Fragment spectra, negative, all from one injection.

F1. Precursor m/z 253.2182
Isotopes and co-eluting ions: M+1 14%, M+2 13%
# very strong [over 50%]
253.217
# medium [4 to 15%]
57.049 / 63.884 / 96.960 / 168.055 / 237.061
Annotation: Ion formula probably C16H29O2-. Elutes at 396 s. Collision energy 24.

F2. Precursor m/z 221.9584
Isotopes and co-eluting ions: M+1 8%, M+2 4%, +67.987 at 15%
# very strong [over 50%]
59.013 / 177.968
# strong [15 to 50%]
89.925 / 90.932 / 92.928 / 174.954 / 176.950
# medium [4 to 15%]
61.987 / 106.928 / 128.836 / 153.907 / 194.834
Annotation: Reads as inorganic or metal-containing ion. (p = 0.80). Elutes at 397 s. Collision energy 24.

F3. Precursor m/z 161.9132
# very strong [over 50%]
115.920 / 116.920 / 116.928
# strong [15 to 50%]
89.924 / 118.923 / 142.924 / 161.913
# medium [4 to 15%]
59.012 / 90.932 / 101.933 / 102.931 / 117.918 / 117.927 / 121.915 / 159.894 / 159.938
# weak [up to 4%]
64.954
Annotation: Reads as inorganic or metal-containing ion. (p = 0.80) The spectrum may be mixed. Elutes at 398 s. Collision energy 24.

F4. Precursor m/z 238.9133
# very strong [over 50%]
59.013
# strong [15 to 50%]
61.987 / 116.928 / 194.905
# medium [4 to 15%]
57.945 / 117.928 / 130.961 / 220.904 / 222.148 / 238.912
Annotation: No annotation. The spectrum may be mixed. Elutes at 399 s. Collision energy 24.

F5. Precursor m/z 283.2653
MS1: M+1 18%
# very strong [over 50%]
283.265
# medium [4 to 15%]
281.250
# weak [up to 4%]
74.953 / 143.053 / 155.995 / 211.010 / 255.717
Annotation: Ion formula probably C18H35O2-. Elutes at 401 s. Collision energy 24.

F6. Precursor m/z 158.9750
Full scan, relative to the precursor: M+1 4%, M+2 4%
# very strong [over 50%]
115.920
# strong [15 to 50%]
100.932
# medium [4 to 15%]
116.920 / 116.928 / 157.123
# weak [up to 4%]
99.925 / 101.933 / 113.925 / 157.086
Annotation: Reads as inorganic or metal-containing ion. (p = 0.80). Elutes at 401 s. Collision energy 24.

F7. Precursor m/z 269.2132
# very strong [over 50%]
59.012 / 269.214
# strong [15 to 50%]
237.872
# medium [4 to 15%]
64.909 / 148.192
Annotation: Ion formula probably C16H29O3-. This scan alone may not settle the call. (p = 0.70) The spectrum may be mixed. Elutes at 402 s. Collision energy 24.
Annotated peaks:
  269.214 = C16H29O3- (precursor)
  59.012 = C2H3O2-

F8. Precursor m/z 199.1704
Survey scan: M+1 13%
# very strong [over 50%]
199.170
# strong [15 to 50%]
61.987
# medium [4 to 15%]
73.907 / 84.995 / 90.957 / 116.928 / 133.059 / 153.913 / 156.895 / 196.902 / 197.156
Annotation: Ion formula probably C12H23O2-. Elutes at 402 s. Collision energy 24.

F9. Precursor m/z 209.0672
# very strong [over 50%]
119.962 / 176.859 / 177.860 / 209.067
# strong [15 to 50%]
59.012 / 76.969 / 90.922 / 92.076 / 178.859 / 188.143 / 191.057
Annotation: Reads as inorganic or metal-containing ion. (p = 0.80) The spectrum may be mixed. Elutes at 403 s. Collision energy 24.

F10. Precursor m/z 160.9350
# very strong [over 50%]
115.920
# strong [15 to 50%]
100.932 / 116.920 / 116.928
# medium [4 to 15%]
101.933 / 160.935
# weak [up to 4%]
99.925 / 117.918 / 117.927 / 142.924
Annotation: Reads as inorganic or metal-containing ion. (p = 0.80) The spectrum may be mixed. Elutes at 403 s. Collision energy 24.

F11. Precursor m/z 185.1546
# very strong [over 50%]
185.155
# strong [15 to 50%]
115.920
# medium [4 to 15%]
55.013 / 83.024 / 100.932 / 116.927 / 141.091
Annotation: Ion formula probably C11H21O2-. The spectrum may be mixed. Elutes at 404 s. Collision energy 24.

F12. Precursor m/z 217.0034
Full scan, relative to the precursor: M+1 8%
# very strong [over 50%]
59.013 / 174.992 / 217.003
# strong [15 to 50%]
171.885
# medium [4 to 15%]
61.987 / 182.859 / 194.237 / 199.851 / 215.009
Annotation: Candidate ion formulas, none certain: C5H5N4O4S- (score 0.80, explains 55%). Mass differences fit C2H2O to 174.992. Elutes at 406 s. Collision energy 24.

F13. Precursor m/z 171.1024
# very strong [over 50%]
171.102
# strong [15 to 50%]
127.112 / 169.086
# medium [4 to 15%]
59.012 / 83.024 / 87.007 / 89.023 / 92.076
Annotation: Ion formula probably C9H15O3-. This scan alone may not settle the call. The spectrum may be mixed. Elutes at 407 s. Collision energy 24.

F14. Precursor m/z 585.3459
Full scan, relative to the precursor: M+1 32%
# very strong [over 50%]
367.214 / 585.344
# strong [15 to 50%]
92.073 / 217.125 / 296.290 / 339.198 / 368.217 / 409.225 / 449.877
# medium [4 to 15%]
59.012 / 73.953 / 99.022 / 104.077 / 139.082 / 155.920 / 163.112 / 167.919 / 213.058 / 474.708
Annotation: Tentatively Cc1cc(CCC(=O)OCCOCCOCCOC(=O)CCc2cc(C)c(O)c(C(C)(C)C)c2)cc(C(C)(C)C)c1O or a related isomer (C34H50O8, [M-H]-). (p = 0.53). Elutes at 408 s. Collision energy 24.
Ranked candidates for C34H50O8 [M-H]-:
  Cc1cc(CCC(=O)OCCOCCOCCOC(=O)CCc2cc(C)c(O)c(C(C)(C)C)c2)cc(C(C)(C)C)c1O, p=27%
  CCCCc1cc(CCC(=O)OCCOCCOCCOC(=O)CCc2cc(C)c(O)c(C(C)(C)C)c2)cc(C)c1O, p=5%
  none of these, p=68%
Annotated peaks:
  585.344 = C34H49O8- (precursor)
  409.225 = C22H33O7-
  367.214 = C20H31O6-
  339.198 = C22H27O3-
  217.125 = C14H17O2-
  213.058 = C13H9O3-
  163.112 = C11H15O-

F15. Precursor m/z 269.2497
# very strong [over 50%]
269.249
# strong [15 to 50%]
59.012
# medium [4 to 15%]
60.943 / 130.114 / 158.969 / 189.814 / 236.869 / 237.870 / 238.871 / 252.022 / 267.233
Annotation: C17H33O2-; most likely C17H34O2 as [M-H]-. No structure assigned. The spectrum may be mixed. Elutes at 408 s. Collision energy 24.

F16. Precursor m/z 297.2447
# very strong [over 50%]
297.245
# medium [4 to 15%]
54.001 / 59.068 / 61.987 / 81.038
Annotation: Ion formula probably C18H33O3-. The spectrum may be mixed. Elutes at 409 s. Collision energy 24.

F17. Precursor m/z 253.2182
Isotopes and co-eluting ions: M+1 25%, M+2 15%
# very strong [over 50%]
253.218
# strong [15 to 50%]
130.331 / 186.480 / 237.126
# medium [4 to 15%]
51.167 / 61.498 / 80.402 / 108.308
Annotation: Ion formula probably C16H29O2-. This scan alone may not settle the call. Elutes at 410 s. Collision energy 24.

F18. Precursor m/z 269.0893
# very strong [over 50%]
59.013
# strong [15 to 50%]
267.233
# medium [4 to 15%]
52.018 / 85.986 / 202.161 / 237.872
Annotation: Candidate ion formulas, none certain: C10H13N4O5- (score 0.08, explains 45%). The spectrum may be mixed. Elutes at 410 s. Collision energy 24.

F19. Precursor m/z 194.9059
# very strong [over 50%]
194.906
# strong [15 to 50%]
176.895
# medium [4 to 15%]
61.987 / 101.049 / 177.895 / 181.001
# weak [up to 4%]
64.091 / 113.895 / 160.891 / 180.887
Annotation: Reads as inorganic or metal-containing ion. (p = 0.80). Elutes at 413 s. Collision energy 24.

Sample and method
Organism: Homo sapiens
Mass spectrometer: Thermo Q Exactive Orbitrap
Genotype: IFITM3 overexpression
Material: cultured cells
Strain: K562
Sample: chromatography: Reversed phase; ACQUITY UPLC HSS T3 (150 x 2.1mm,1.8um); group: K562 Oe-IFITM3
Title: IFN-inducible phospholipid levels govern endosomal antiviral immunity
